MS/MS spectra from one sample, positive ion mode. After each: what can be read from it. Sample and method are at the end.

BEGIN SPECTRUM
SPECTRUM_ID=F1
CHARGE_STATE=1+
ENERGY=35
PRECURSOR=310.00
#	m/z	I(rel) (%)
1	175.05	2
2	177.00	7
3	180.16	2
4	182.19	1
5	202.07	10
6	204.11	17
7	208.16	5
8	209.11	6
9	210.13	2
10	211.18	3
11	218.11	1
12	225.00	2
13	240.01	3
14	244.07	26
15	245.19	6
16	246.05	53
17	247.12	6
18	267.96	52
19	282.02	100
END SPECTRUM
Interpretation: Likely inorganic or metal-containing ion. This scan alone may not settle the call. Estimated probability 0.78. tR 55.1 min.

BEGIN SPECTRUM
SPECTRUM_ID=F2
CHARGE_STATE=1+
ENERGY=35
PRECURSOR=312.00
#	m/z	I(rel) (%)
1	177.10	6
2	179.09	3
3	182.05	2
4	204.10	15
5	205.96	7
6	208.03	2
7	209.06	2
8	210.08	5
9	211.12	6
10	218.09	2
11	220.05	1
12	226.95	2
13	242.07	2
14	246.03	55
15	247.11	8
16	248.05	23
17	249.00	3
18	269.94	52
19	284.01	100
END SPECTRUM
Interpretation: Likely inorganic or metal-containing ion. This scan alone may not settle the call. Estimated probability 0.78. tR 55.1 min.

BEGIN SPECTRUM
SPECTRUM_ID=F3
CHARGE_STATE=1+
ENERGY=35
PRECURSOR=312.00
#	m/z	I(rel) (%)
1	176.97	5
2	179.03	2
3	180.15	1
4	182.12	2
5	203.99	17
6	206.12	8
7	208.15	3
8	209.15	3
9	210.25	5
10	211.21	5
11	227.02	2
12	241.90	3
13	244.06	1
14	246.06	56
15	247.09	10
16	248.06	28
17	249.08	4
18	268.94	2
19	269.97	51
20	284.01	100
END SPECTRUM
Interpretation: Likely inorganic or metal-containing ion. This scan alone may not settle the call. Estimated probability 0.78. tR 55.1 min.

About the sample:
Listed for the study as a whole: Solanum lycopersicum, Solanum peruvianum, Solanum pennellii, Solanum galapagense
Mass spectrometer: LTQ-FT (Thermo Fisher Scientific)
Sample metadata: tissue: fruit; cultivar: Furikoma; organism: Solanum lycopersicum
Dataset: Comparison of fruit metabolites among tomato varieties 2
